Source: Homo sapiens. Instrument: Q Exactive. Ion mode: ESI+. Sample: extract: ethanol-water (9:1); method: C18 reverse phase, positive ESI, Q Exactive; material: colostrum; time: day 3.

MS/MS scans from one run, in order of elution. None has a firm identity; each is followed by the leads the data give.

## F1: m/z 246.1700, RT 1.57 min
81.070,8 [C6H9+]  85.029,26 [C4H5O2+]  93.070,6 [C7H9+]  95.049,30 [C6H7O+]  95.086,11 [C7H11+]  97.065,7 [C6H9O+]  99.044,26 [C5H7O2+]  103.039,7 [C4H7O3+]  107.086,7 [C8H11+]  109.065,8 [C7H9O+]  119.086,35 [C9H11+]  123.081,40  125.060,10 [C7H9O2+]  145.050,9 [C6H9O4+]  147.081,21 [C10H11O+]  149.096,15  151.076,7 [C9H11O2+]  153.091,16 [C9H13O2+]  165.091,29 [C10H13O2+]  183.102,22 [C10H15O3+]  185.081,8  193.086,78  194.090,11  211.097,100  211.133,7 [C12H19O3+]  212.100,13  229.107,18  246.170,9 [C12H24NO4+ precursor]
Assignment: C12H24NO4+; most likely C12H20O4 as [M+NH4]+. No structure assigned. Estimated probability 0.82.

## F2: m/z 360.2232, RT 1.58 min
59.050,2  69.034,2  73.029,3  73.065,3  87.044,100 [C4H7O2+]  88.048,4  89.060,10 [C4H9O2+]  95.049,4  113.060,7 [C6H9O2+]  117.091,3  131.070,23 [C6H11O3+]  133.086,4  155.070,2  163.076,4 [C10H11O2+]  175.097,6 [C8H15O4+]  181.050,37 [C9H9O4+]  191.070,3  208.097,9  217.039,2  219.123,9  307.176,4
Assignment: Best ion formula, uncertain: C14H34NO9+. Estimated probability 0.58.

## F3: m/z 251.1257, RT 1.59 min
59.050,1 [C3H7O+]  69.070,4 [C5H9+]  79.055,1  81.070,1  85.065,1  93.070,1  95.049,1  95.085,1  97.065,2 [C6H9O+]  99.044,1  107.086,1 [C8H11+]  109.065,1  115.075,2 [C6H11O2+]  123.081,1  125.060,4 [C7H9O2+]  125.096,1  135.081,1  143.071,16 [C7H11O3+]  143.107,1  161.081,6 [C7H13O4+]  173.096,1  191.070,1  199.097,2 [C10H15O4+]  207.100,1  217.107,22  227.040,1  233.118,1  251.126,100 [C12H20NaO4+ precursor]
Assignment: Best ion formula, uncertain: C12H20NaO4+. Estimated probability 0.59.

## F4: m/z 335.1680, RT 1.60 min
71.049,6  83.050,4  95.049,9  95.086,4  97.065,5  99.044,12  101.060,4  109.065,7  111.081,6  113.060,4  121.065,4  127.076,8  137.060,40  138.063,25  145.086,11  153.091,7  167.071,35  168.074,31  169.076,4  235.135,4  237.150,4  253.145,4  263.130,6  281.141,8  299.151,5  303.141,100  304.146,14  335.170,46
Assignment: Mass differences fit CH4O to 303.141. By mass alone: 111.081 C7H11O+.

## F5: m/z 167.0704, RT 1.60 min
56.965,3  67.055,2 [C5H7+]  69.034,2 [C4H5O+]  78.047,2 [C6H6+•]  79.054,5 [C6H7+]  81.070,4 [C6H9+]  84.960,17  91.054,2 [C7H7+]  93.070,6 [C7H9+]  95.049,4 [C6H7O+]  97.065,2 [C6H9O+]  102.970,4  107.049,6 [C7H7O+]  107.086,16  109.065,14 [C7H9O+]  121.065,4 [C8H9O+]  121.101,6  123.044,8 [C7H7O2+]  123.081,2  124.053,4 [C7H8O2+•]  125.060,4 [C7H9O2+]  125.096,3  131.086,2  139.075,3 [C8H11O2+]  149.060,5 [C9H9O2+]  149.096,6  152.047,4 [C8H8O3+•]  167.071,100 [C9H11O3+ precursor]
Assignment: Composition C9H11O3+; not identified further. Possibly formed in the source. Estimated probability 1.00.

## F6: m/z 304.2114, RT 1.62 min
81.070,15 [C6H9+]  95.049,26 [C6H7O+]  97.065,23 [C6H9O+]  99.044,32 [C5H7O2+]  101.060,24 [C5H9O2+]  109.065,18 [C7H9O+]  123.045,17 [C7H7O2+]  123.081,18  125.060,88 [C7H9O2+]  127.076,29 [C7H11O2+]  137.060,76 [C8H9O2+]  139.076,22 [C8H11O2+]  141.091,18 [C8H13O2+]  151.039,27 [C8H7O3+]  151.075,21 [C9H11O2+]  165.091,18 [C10H13O2+]  205.123,30 [C13H17O2+]  209.118,90 [C12H17O3+]  215.107,16  219.113,41  223.133,26 [C13H19O3+]  233.118,34  241.143,17 [C13H21O4+]  251.128,100  252.131,19  269.138,56  271.097,15  287.149,18
Assignment: Best ion formula, uncertain: C15H30NO5+. Another ion of the same compound would help confirm this. Estimated probability 0.77.

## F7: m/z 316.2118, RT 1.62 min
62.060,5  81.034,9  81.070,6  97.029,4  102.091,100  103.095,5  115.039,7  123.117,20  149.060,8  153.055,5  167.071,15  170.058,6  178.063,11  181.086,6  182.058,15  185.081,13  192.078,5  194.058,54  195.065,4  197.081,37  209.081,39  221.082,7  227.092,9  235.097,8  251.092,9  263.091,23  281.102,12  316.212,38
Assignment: Composition C16H30NO5+; not identified further. A better scan would help confirm this. Much of the strong signal is not assigned to this ion.

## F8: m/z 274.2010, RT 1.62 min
74.060,31  81.070,34 [C6H9+]  93.070,26 [C7H9+]  95.049,89 [C6H7O+]  95.086,30 [C7H11+]  97.065,31 [C6H9O+]  99.044,80 [C5H7O2+]  101.060,35 [C5H9O2+]  107.049,29 [C7H7O+]  109.065,45 [C7H9O+]  111.081,45 [C7H11O+]  123.081,36  125.060,34 [C7H9O2+]  127.076,75 [C7H11O2+]  139.039,57 [C7H7O3+]  141.091,28 [C8H13O2+]  151.076,31  153.091,100  179.071,62  179.107,26 [C11H15O2+]  193.123,26 [C12H17O2+]  211.133,49 [C12H19O3+]  216.078,31  221.117,40  239.092,40  239.128,38  247.097,29  274.201,26 [C14H28NO4+ precursor]
Assignment: Best ion formula, uncertain: C14H28NO4+. A better scan would help confirm this. Estimated probability 0.77.

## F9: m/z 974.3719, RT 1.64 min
69.034,3  85.029,2  87.044,4  97.029,5 [C5H5O2+]  115.039,9 [C5H7O3+]  133.050,7 [C5H9O4+]  153.055,8 [C8H9O3+]  167.070,4 [C9H11O3+]  170.058,3  185.081,100 [C9H13O4+]  186.084,7  194.058,6  197.081,7 [C10H13O4+]  209.081,23 [C11H13O4+]  210.084,2  227.092,16 [C11H15O5+]  251.091,5 [C13H15O5+]  263.092,5 [C14H15O5+]  281.102,17 [C14H17O6+]  282.105,2  299.112,4  311.112,3  317.123,4 [C14H21O8+]  347.134,3  447.347,2
Assignment: Best ion formula, uncertain: C40H64NO26+. Estimated probability 0.67.

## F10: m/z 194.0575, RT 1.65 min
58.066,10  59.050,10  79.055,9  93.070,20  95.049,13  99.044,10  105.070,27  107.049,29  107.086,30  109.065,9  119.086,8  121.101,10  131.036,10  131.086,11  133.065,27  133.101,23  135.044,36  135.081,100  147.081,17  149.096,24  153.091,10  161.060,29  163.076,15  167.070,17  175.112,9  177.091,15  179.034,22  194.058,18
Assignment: By mass alone: 79.055 C6H7+, 59.050 C3H7O+, 58.066 C3H8N+.

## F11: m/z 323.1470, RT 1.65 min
71.049,2 [C4H7O+]  81.070,2 [C6H9+]  83.049,1 [C5H7O+]  95.049,3 [C6H7O+]  95.085,2 [C7H11+]  97.065,2 [C6H9O+]  99.044,3 [C5H7O2+]  102.092,4  109.065,2 [C7H9O+]  123.081,2  123.117,2 [C9H15+]  125.096,2  127.075,2 [C7H11O2+]  135.080,2  141.091,2 [C8H13O2+]  151.075,3 [C9H11O2+]  153.091,2 [C9H13O2+]  165.091,2 [C10H13O2+]  193.139,5  202.107,1  223.094,2 [C10H16NaO4+]  223.133,3 [C13H19O3+]  229.073,9  230.076,1  241.144,3 [C13H21O4+]  271.116,2  305.136,7 [C15H22NaO5+]  323.146,100 [C15H24NaO6+ precursor]
Assignment: C15H24NaO6+; most likely C15H24O6 as [M+Na]+. No structure assigned. A better scan would help confirm this. Estimated probability 0.90.

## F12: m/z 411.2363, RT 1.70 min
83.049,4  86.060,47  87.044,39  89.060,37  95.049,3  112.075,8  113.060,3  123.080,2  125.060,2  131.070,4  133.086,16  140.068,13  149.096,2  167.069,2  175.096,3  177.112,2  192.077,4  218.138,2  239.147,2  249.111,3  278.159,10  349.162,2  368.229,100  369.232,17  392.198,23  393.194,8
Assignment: By mass alone: 89.060 C4H9O2+, 87.044 C4H7O2+, 86.060 C4H8NO+.

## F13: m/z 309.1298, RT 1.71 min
67.055,5 [C5H7+]  69.034,4 [C4H5O+]  71.049,5 [C4H7O+]  81.070,3 [C6H9+]  83.049,4 [C5H7O+]  87.044,3 [C4H7O2+]  93.070,5 [C7H9+]  95.049,5 [C6H7O+]  95.086,3 [C7H11+]  97.065,5 [C6H9O+]  99.044,6 [C5H7O2+]  107.086,4 [C8H11+]  109.065,6 [C7H9O+]  109.101,3 [C8H13+]  111.044,3 [C6H7O2+]  119.085,3 [C9H11+]  123.081,5  125.060,4 [C7H9O2+]  125.097,4  135.080,4  139.076,3 [C8H11O2+]  149.096,4  151.076,4 [C9H11O2+]  153.091,4 [C9H13O2+]  155.034,6 [C7H7O4+]  249.110,6 [C12H18NaO4+]  291.121,8 [C14H20NaO5+]  309.131,100 [C14H22NaO6+ precursor]
Assignment: Best ion formula, uncertain: C14H22NaO6+. Estimated probability 0.71.

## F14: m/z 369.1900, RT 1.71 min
59.050,1 [C3H7O+]  71.050,1 [C4H7O+]  81.070,2 [C6H9+]  83.049,3 [C5H7O+]  85.029,4 [C4H5O2+]  87.044,2 [C4H7O2+]  93.070,1 [C7H9+]  95.049,1 [C6H7O+]  99.044,3 [C5H7O2+]  107.086,1 [C8H11+]  109.065,2 [C7H9O+]  123.044,1 [C7H7O2+]  123.081,1  123.117,4 [C9H15+]  124.087,2  125.060,1 [C7H9O2+]  127.076,2 [C7H11O2+]  131.070,2 [C6H11O3+]  140.068,5  145.087,1 [C7H13O3+]  167.071,1 [C9H11O3+]  187.075,1 [C12H11O2+]  189.128,1 [C13H17O+]  207.138,1 [C13H19O2+]  231.103,1  351.142,2  351.179,5 [C19H27O6+]  369.190,100 [C19H29O7+ precursor]
Assignment: Composition C19H29O7+; not identified further. A better scan would help confirm this. Estimated probability 0.97.

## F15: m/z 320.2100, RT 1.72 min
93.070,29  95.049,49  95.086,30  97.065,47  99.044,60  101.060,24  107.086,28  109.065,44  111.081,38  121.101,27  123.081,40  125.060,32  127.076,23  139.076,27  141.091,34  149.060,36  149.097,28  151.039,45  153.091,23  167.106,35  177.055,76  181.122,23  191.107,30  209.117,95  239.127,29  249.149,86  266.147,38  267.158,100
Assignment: By mass alone: 107.086 C8H11+, 95.086 C7H11+, 93.070 C7H9+.

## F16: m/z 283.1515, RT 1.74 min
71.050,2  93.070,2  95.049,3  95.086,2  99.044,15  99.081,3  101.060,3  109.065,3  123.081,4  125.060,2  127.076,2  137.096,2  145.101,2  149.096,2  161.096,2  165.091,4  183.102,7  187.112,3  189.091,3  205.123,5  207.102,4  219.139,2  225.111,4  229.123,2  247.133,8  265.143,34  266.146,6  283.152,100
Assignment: Ranked ion formulas (unconfirmed): C13H24NaO5+, score 0.11. By mass alone: 145.101 C11H13+, 95.086 C7H11+, 93.070 C7H9+.

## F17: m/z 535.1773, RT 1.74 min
85.029,7 [C4H5O2+]  99.044,5 [C5H7O2+]  103.039,5 [C4H7O3+]  123.044,6 [C7H7O2+]  127.039,9 [C6H7O3+]  133.065,9 [C9H9O+]  133.086,11  155.142,4  161.060,34 [C10H9O2+]  167.071,23 [C9H11O3+]  168.075,7  181.050,9 [C9H9O4+]  187.076,8 [C12H11O2+]  191.070,8 [C11H11O3+]  193.086,12 [C11H13O3+]  219.102,10 [C13H15O3+]  249.113,11 [C14H17O4+]  251.126,33 [C12H20NaO4+]  267.121,28  277.105,41 [C13H18NaO5+]  279.120,7 [C13H20NaO5+]  281.137,9  291.121,21  307.117,18  349.128,19  535.180,100 [C24H32NaO12+ precursor]
Assignment: C24H32NaO12+; most likely C24H32O12 as [M+Na]+. No structure assigned. A better scan would help confirm this. Estimated probability 0.72.

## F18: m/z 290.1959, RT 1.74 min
81.070,18 [C6H9+]  83.049,16 [C5H7O+]  95.049,26 [C6H7O+]  95.086,18 [C7H11+]  97.065,26 [C6H9O+]  99.044,43 [C5H7O2+]  101.060,17 [C5H9O2+]  109.065,24 [C7H9O+]  119.086,18 [C9H11+]  123.044,46 [C7H7O2+]  123.081,28  125.060,29 [C7H9O2+]  127.076,24 [C7H11O2+]  139.039,77 [C7H7O3+]  141.091,23 [C8H13O2+]  149.096,16  165.092,32  167.107,20  177.091,18 [C11H13O2+]  183.102,100  191.107,25 [C12H15O2+]  195.102,42 [C11H15O3+]  209.118,36 [C12H17O3+]  227.128,24 [C12H19O4+]  237.112,67  243.066,17  255.123,47  290.197,67 [C14H28NO5+ precursor]
Assignment: Best ion formula, uncertain: C14H28NO5+. A better scan would help confirm this. Estimated probability 0.75.

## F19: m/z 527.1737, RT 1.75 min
137.060,6 [C8H9O2+]  140.069,18  151.076,6 [C9H11O2+]  177.055,4 [C10H9O3+]  185.042,7 [C6H10NaO5+]  185.081,9 [C9H13O4+]  189.053,4 [C9H10NaO3+]  207.066,3 [C11H11O4+]  220.071,17 [C10H13NaO4+•]  221.079,9 [C10H14NaO4+]  241.141,4 [C11H22NaO4+]  265.142,4  267.120,33 [C12H20NaO5+]  268.123,8  269.136,17 [C12H22NaO5+]  281.135,13 [C13H22NaO5+]  282.139,4  283.151,41 [C13H24NaO5+]  284.155,4  299.128,3 [C16H20NaO4+]  309.130,3 [C14H22NaO6+]  317.139,9 [C18H21O5+]  329.084,17 [C12H18NaO9+]  383.132,7  465.175,11 [C21H30NaO10+]  466.178,3  467.154,6  527.174,100 [C22H32NaO13+ precursor]
Assignment: Best ion formula, uncertain: C22H32NaO13+. Estimated probability 0.67.
